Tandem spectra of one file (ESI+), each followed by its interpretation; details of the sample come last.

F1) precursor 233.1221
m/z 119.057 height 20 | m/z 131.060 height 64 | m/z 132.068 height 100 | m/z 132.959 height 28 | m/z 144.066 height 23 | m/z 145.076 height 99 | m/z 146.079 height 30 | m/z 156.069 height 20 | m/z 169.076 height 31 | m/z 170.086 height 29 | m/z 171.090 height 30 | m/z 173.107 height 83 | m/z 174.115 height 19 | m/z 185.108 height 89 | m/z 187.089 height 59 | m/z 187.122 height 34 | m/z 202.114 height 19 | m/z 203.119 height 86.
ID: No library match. No formula scored well. Retention time: 2.5 min.

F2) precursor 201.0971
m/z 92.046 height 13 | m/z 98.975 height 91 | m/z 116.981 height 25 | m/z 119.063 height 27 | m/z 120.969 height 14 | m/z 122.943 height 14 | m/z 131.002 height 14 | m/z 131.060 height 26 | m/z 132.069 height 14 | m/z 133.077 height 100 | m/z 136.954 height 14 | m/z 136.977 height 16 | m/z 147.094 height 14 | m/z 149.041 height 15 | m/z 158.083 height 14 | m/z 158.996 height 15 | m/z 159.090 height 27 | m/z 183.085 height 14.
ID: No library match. No formula scored well. Retention time: 2.4 min.

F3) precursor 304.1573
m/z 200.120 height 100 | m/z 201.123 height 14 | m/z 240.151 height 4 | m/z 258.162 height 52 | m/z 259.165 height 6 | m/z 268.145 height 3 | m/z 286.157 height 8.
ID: Best ion formula, uncertain: C17H23ClN3+. Estimated probability 0.51. Retention time: 3.0 min.

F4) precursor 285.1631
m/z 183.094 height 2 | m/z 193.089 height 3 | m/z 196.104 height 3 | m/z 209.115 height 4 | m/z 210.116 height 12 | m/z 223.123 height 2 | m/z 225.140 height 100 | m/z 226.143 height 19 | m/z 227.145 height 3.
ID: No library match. Ranked ion formulas (unconfirmed): C14H25N2O2S+ 0.11. Retention time: 2.5 min.

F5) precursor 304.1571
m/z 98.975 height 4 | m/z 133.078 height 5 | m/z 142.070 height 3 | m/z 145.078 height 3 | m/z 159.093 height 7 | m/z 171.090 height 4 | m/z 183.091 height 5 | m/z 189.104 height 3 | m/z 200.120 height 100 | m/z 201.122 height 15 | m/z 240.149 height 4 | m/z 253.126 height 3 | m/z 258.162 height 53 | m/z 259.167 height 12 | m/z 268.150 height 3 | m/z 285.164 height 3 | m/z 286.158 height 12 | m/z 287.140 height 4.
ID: Best ion formula, uncertain: C17H23ClN3+. Estimated probability 0.51. Retention time: 3.0 min.
Assigned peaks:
98.975 C3ClN2+
133.078 C7H14Cl+ (C10H9N3 lost)
171.090 C11H11N2+ (C6H12ClN lost)
183.091 C12H11N2+ (C5H12ClN lost)

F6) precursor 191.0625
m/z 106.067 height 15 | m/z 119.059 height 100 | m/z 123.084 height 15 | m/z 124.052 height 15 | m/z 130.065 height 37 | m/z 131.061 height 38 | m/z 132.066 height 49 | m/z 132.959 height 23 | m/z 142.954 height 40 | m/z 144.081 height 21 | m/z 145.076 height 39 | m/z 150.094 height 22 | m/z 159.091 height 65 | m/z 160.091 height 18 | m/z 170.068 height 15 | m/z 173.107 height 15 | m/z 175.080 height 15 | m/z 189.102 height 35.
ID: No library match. Ranked ion formulas (unconfirmed): C10H11N2S+ 0.77. If right, neutral C10H10N2S, [M+H]+. If C10H11N2S+: main product ions: 159.091 C10H11N2+, 145.076 C9H9N2+, 144.081 C10H10N+, 130.065 C9H8N+, 119.059 C7H7N2+, 106.067 C7H8N+. Retention time: 3.0 min.

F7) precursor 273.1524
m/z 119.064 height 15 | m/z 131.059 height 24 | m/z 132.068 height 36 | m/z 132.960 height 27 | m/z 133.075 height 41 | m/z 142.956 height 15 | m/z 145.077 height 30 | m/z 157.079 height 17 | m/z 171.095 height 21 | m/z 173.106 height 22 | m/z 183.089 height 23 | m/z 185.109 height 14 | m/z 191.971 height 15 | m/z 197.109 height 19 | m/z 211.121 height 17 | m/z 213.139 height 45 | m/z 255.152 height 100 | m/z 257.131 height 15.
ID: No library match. No formula scored well. Retention time: 2.6 min.

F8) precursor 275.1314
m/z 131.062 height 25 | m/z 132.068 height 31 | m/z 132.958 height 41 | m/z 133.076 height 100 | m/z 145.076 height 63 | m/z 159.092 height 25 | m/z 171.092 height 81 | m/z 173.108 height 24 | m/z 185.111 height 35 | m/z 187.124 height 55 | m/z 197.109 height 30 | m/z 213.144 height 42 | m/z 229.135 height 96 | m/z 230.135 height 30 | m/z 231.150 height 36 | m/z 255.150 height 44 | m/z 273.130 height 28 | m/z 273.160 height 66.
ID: Best ion formula, uncertain: C14H19N4S+. Much of the strong signal is not assigned to this ion. Retention time: 2.7 min.

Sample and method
Acquired on: impact
Preparation in this study: Sea surface water extracted on C18 or carbon solid phase; aerosol collected as sea spray; injections of 5-20 uL; reversed-phase LC on Bruker maXis Impact QTOF.
Material: sea spray aerosol
Method: injection 10 uL
Extract: aerosol headspace collection
Data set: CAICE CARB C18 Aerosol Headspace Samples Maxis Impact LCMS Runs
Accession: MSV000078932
